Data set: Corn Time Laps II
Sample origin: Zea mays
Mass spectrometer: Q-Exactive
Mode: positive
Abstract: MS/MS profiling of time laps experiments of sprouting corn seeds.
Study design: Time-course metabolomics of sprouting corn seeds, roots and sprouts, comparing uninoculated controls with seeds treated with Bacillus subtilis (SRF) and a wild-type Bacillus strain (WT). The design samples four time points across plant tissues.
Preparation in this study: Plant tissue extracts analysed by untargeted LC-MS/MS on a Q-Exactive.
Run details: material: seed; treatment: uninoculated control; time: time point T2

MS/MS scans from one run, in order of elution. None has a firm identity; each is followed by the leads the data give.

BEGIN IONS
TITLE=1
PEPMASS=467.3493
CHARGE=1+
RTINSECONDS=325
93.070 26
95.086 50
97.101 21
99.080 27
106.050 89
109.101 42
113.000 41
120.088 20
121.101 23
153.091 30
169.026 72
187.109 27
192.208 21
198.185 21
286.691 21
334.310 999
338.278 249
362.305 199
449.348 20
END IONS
C26H47N2O5+; most likely C26H46N2O5 as [M+H]+. No structure assigned. Estimated probability 0.82.
Ranked candidates for C26H46N2O5 [M+H]+: CCCCCC=CCC=CCCCCCCCC(=O)NC(C(=O)NC(CO)C(=O)O)C(C)C (in silico) 0.13; CCCCCC=CCC=CCCCCCCCC(=O)NC(CO)C(=O)NC(C(=O)O)C(C)C (in silico) 0.06; other 0.81
Annotated peaks: 95.086 = C7H11+; 106.050 = C3H8NO3+; 109.101 = C8H13+; 334.310 = C22H40NO+ loss of C4H7NO4; 362.305 = C23H40NO2+ loss of C3H7NO3

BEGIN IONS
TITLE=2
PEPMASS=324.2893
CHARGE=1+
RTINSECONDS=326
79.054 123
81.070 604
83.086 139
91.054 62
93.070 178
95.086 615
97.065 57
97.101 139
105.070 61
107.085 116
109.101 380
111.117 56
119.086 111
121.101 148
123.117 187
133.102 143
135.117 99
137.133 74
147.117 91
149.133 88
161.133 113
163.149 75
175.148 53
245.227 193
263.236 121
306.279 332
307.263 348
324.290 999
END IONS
C20H38NO2+; most likely C20H37NO2 as [M+H]+. No structure assigned. Estimated probability 0.97.
Annotated peaks: 79.054 = C6H7+; 81.070 = C6H9+; 83.086 = C6H11+; 91.054 = C7H7+; 93.070 = C7H9+; 95.086 = C7H11+; 97.065 = C6H9O+; 97.101 = C7H13+; 105.070 = C8H9+; 107.085 = C8H11+; 109.101 = C8H13+; 111.117 = C8H15+; 119.086 = C9H11+; 121.101 = C9H13+; 123.117 = C9H15+; 133.102 = C10H13+ loss of C10H25NO2; 135.117 = C10H15+ loss of C10H23NO2; 137.133 = C10H17+ loss of C10H21NO2; 147.117 = C11H15+ loss of C9H23NO2; 149.133 = C11H17+ loss of C9H21NO2; 161.133 = C12H17+ loss of C8H21NO2; 163.149 = C12H19+ loss of C8H19NO2; 175.148 = C13H19+ loss of C7H19NO2; 245.227 = C18H29+ loss of C2H9NO2; 263.236 = C18H31O+ loss of C2H7NO; 306.279 = C20H36NO+ loss of H2O; 307.263 = C20H35O2+ loss of NH3; 324.290 = C20H38NO2+ (precursor)

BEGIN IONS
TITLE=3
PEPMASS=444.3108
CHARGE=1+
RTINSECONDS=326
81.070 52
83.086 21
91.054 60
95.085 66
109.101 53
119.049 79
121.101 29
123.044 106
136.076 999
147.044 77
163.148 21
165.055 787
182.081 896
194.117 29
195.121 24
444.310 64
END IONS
A weak lead: FA 18:2 amide of tyrosine, C27H41NO4, [M+H]+. Estimated probability 0.60.
Annotated peaks: 81.070 = C6H9+; 91.054 = C7H7+; 95.085 = C7H11+; 109.101 = C8H13+; 119.049 = C8H7O+; 123.044 = C7H7O2+; 136.076 = C8H10NO+; 147.044 = C9H7O2+; 165.055 = C9H9O3+; 182.081 = C9H12NO3+; 444.310 = C27H42NO4+ (precursor)

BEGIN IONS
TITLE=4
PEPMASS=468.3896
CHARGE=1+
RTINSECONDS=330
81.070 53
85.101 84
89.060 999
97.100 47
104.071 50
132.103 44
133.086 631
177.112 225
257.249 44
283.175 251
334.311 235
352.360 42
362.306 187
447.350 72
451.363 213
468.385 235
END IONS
Tentative composition C24H54NO7+. Likely class: Organooxygen compounds. Estimated probability 0.90.
Annotated peaks: 81.070 = C6H9+; 85.101 = C6H13+; 97.100 = C7H13+; 283.175 = C12H27O7+ loss of C12H27N; 334.311 = C22H40NO+ loss of C2H14O6; 352.360 = C23H46NO+ loss of CH8O6; 451.363 = C24H51O7+ loss of NH3; 468.385 = C24H54NO7+ (precursor)

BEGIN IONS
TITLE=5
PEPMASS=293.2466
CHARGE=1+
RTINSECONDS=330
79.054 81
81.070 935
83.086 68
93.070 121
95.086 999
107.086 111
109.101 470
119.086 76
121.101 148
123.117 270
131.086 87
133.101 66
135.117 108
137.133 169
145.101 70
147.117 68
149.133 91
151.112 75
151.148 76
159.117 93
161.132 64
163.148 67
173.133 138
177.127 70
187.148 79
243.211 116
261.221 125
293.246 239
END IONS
A weak lead: FA 18:3 methyl ester, C19H32O2, [M+H]+. Estimated probability 0.54.
Annotated peaks: 79.054 = C6H7+; 81.070 = C6H9+; 83.086 = C6H11+; 93.070 = C7H9+; 95.086 = C7H11+ loss of C12H22O2; 107.086 = C8H11+ loss of C11H22O2; 109.101 = C8H13+ loss of C11H20O2; 119.086 = C9H11+ loss of C10H22O2; 121.101 = C9H13+ loss of C10H20O2; 123.117 = C9H15+ loss of C10H18O2; 131.086 = C10H11+ loss of C9H22O2; 133.101 = C10H13+ loss of C9H20O2; 135.117 = C10H15+ loss of C9H18O2; 137.133 = C10H17+ loss of C9H16O2; 145.101 = C11H13+ loss of C8H20O2; 147.117 = C11H15+ loss of C8H18O2; 149.133 = C11H17+ loss of C8H16O2; 151.112 = C10H15O+ loss of C9H18O; 151.148 = C11H19+ loss of C8H14O2; 159.117 = C12H15+ loss of C7H18O2; 161.132 = C12H17+ loss of C7H16O2; 163.148 = C12H19+ loss of C7H14O2; 177.127 = C12H17O+ loss of C7H16O; 243.211 = C18H27+ loss of CH6O2; 261.221 = C18H29O+ loss of CH4O; 293.246 = C19H33O2+ (precursor)

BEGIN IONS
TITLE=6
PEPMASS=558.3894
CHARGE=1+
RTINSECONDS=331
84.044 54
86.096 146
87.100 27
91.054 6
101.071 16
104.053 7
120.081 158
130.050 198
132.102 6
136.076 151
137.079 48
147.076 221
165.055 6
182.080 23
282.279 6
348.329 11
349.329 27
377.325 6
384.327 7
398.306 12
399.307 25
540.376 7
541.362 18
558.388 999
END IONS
C32H52N3O5+; most likely C32H51N3O5 as [M+H]+. No structure assigned. Estimated probability 0.76.
Ranked candidates for C32H51N3O5 [M+H]+: CCCCCCCCC=CCCCCCCCC(=O)NC(Cc1ccccc1)C(=O)NC(CCC(N)=O)C(=O)O (in silico) 0.09; CCCCCCCCC=CCCCCCCCC(=O)NC(CCC(N)=O)C(=O)NC(Cc1ccccc1)C(=O)O (in silico) 0.06; other 0.85
Annotated peaks: 84.044 = C4H6NO+; 86.096 = C5H12N+; 101.071 = C4H9N2O+; 120.081 = C8H10N+; 130.050 = C5H8NO3+; 136.076 = C8H10NO+; 147.076 = C5H11N2O3+; 182.080 = C9H12NO3+; 398.306 = C26H40NO2+ loss of C6H12N2O3; 399.307 = C30H39+ loss of C2H13N3O5; 541.362 = C32H49N2O5+ loss of NH3; 558.388 = C32H52N3O5+ (precursor)

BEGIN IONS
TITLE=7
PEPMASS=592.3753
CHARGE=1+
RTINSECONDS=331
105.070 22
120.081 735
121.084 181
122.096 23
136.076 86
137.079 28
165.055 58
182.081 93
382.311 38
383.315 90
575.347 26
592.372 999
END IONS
Tentative composition C35H50N3O5+. Estimated probability 0.51.
Annotated peaks: 120.081 = C8H10N+; 136.076 = C8H10NO+; 165.055 = C9H9O3+; 182.081 = C9H12NO3+; 382.311 = C26H40NO+; 383.315 = C23H43O4+; 592.372 = C35H50N3O5+ (precursor)

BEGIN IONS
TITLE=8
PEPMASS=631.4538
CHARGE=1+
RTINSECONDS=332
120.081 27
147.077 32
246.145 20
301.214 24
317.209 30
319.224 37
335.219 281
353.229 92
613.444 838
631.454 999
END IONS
C36H64NaO7+; most likely C36H64O7 as [M+Na]+. No structure assigned. Likely class: Fatty Acyls. Estimated probability 0.89.
Annotated peaks: 319.224 = C18H32NaO3+; 335.219 = C18H32NaO4+; 353.229 = C18H34NaO5+; 613.444 = C36H62NaO6+ loss of H2O; 631.454 = C36H64NaO7+ (precursor)

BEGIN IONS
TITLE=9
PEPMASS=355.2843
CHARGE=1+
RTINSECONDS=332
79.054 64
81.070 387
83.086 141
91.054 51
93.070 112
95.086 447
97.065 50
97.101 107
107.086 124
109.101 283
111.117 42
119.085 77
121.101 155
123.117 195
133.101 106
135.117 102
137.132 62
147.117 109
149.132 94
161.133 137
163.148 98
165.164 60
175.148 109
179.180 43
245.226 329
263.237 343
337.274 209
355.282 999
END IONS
C21H39O4+; most likely C21H38O4 as [M+H]+. No structure assigned. Estimated probability 0.95.
Annotated peaks: 79.054 = C6H7+; 81.070 = C6H9+; 83.086 = C6H11+; 91.054 = C7H7+; 93.070 = C7H9+; 95.086 = C7H11+; 97.065 = C6H9O+; 97.101 = C7H13+; 107.086 = C8H11+; 109.101 = C8H13+; 111.117 = C8H15+; 119.085 = C9H11+; 121.101 = C9H13+; 123.117 = C9H15+; 133.101 = C10H13+; 135.117 = C10H15+; 137.132 = C10H17+; 147.117 = C11H15+; 149.132 = C11H17+; 161.133 = C12H17+ loss of C9H22O4; 163.148 = C12H19+ loss of C9H20O4; 165.164 = C12H21+ loss of C9H18O4; 175.148 = C13H19+ loss of C8H20O4; 179.180 = C13H23+ loss of C8H16O4; 245.226 = C18H29+ loss of C3H10O4; 263.237 = C18H31O+ loss of C3H8O3; 337.274 = C21H37O3+ loss of H2O; 355.282 = C21H39O4+ (precursor)

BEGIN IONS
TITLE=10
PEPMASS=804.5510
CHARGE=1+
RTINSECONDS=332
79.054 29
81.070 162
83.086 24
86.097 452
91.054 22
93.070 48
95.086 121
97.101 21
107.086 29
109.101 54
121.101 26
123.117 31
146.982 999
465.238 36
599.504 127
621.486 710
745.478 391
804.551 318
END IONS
A weak lead: PC 36:4, C44H80NO8P, [M+Na]+. Estimated probability 0.59.
Annotated peaks: 81.070 = C6H9+; 86.097 = C5H12N+; 93.070 = C7H9+; 95.086 = C7H11+; 109.101 = C8H13+; 146.982 = C2H5NaO4P+; 745.478 = C41H71NaO8P+ loss of C3H9N; 804.551 = C44H80NNaO8P+ (precursor)

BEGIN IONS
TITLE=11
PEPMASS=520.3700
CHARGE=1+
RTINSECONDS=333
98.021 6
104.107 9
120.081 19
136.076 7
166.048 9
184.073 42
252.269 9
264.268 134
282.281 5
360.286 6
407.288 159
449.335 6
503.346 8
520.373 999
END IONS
Tentative composition C27H51N3NaO5+. This ion alone may not settle the call. Estimated probability 0.70.
Annotated peaks: 104.107 = C5H14NO+; 120.081 = C8H10N+; 136.076 = C8H10NO+; 166.048 = C6H9NNaO3+; 252.269 = C17H34N+; 264.268 = C18H34N+; 503.346 = C27H48N2NaO5+ loss of NH3; 520.373 = C27H51N3NaO5+ (precursor)

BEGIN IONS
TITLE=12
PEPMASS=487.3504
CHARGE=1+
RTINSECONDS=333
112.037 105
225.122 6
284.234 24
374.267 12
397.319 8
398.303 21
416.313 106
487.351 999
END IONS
Tentative composition C27H48N2NaO4+. Estimated probability 0.66.
Ranked candidates for C27H48N2O4 [M+Na]+: CCCCCC=CCC=CCCCCCCCC(=O)NC(C(=O)NC(C)C(=O)O)C(C)CC (in silico) 0.13; other 0.87
Annotated peaks: 112.037 = C3H7NNaO2+; 284.234 = C18H31NNa+; 487.351 = C27H48N2NaO4+ (precursor)

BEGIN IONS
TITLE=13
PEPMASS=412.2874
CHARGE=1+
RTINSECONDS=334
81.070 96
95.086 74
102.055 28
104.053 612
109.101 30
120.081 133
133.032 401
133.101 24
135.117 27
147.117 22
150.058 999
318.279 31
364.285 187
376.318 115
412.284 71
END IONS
A weak lead: FA 18:2 amide of methionine, C23H41NO3S, [M+H]+. Estimated probability 0.59.
Annotated peaks: 81.070 = C6H9+; 95.086 = C7H11+; 104.053 = C4H10NS+; 120.081 = C8H10N+; 133.032 = C5H9O2S+; 150.058 = C5H12NO2S+; 364.285 = C22H38NO3+ loss of CH4S; 412.284 = C23H42NO3S+ (precursor)

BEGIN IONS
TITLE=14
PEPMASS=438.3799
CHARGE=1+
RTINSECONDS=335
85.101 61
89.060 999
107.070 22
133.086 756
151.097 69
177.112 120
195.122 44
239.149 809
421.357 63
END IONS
C23H52NO6+; most likely C23H48O6 as [M+NH4]+. No structure assigned. Likely class: Organooxygen compounds. Estimated probability 0.89.
Ranked candidates for C23H48O6 [M+NH4]+: 2-[2-[2-[2-(2-tridecoxyethoxy)ethoxy]ethoxy]ethoxy]ethanol, CCCCCCCCCCCCCOCCOCCOCCOCCOCCO 0.20; CCCCCCCCCCCC(C)OCCOCCOCCOCCOCCO (in silico) 0.11; other 0.69
Annotated peaks: 85.101 = C6H13+; 151.097 = C6H15O4+; 195.122 = C8H19O5+; 239.149 = C10H23O6+ loss of C13H29N

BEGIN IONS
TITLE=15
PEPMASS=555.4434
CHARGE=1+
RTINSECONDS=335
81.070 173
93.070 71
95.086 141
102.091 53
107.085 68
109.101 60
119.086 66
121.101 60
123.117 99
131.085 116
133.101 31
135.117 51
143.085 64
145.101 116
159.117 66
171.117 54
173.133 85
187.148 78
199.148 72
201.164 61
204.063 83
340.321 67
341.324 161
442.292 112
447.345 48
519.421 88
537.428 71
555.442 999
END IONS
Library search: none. No formula scored well. Precursor loses 2 H2O to 519.421. Small ions: 173.133 C13H17+, 171.117 C13H15+, 159.117 C12H15+, 145.101 C11H13+, 143.085 C11H11+, 135.117 C10H15+, 133.101 C10H13+, 131.085 C10H11+, 123.117 C9H15+, 121.101 C9H13+, 119.086 C9H11+, 109.101 C8H13+, 107.085 C8H11+, 95.086 C7H11+, 93.070 C7H9+, 81.070 C6H9+.

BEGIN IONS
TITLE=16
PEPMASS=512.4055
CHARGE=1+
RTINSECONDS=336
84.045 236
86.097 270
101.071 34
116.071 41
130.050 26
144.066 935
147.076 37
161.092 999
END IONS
Tentative composition C28H54N3O5+. This ion alone may not settle the call. Estimated probability 0.69.
Annotated peaks: 84.045 = C4H6NO+; 86.097 = C5H12N+; 116.071 = C5H10NO2+; 144.066 = C6H10NO3+; 161.092 = C6H13N2O3+

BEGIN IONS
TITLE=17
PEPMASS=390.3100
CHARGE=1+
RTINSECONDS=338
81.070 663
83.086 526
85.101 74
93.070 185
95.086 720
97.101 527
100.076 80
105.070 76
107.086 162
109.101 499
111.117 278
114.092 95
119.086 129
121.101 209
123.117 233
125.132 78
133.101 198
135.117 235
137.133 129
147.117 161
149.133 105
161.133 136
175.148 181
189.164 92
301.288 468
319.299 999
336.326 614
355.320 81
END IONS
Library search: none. Candidate ion formulas, none certain: C23H40N3O2+, score 0.17. Small ions: 161.133 C12H17+, 149.133 C11H17+, 147.117 C11H15+, 137.133 C10H17+, 135.117 C10H15+, 133.101 C10H13+, 125.132 C9H17+, 123.117 C9H15+, 121.101 C9H13+, 119.086 C9H11+, 111.117 C8H15+, 109.101 C8H13+, 107.086 C8H11+, 105.070 C8H9+, 97.101 C7H13+, 95.086 C7H11+, 93.070 C7H9+, 85.101 C6H13+, 83.086 C6H11+, 81.070 C6H9+.

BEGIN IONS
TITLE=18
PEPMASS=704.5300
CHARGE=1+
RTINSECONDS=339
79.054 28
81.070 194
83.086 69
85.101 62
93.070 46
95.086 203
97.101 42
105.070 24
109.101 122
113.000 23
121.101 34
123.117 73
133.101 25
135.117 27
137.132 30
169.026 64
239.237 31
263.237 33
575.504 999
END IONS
Tentative composition C38H74NO10+. The call may need more than this one scan. Estimated probability 0.53.
Annotated peaks: 81.070 = C6H9+; 83.086 = C6H11+; 85.101 = C6H13+; 93.070 = C7H9+; 95.086 = C7H11+; 97.101 = C7H13+; 109.101 = C8H13+; 123.117 = C9H15+; 575.504 = C37H67O4+ loss of CH7NO6

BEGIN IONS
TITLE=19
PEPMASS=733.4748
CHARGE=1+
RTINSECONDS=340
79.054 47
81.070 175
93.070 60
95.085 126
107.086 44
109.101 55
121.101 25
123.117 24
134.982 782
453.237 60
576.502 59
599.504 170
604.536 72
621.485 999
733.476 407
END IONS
Tentative composition C40H71NaO8P+. Likely class: Glycerophospholipids. Estimated probability 0.76.
Annotated peaks: 79.054 = C6H7+; 81.070 = C6H9+; 93.070 = C7H9+; 95.085 = C7H11+; 107.086 = C8H11+; 109.101 = C8H13+; 134.982 = CH5NaO4P+; 733.476 = C40H71NaO8P+ (precursor)
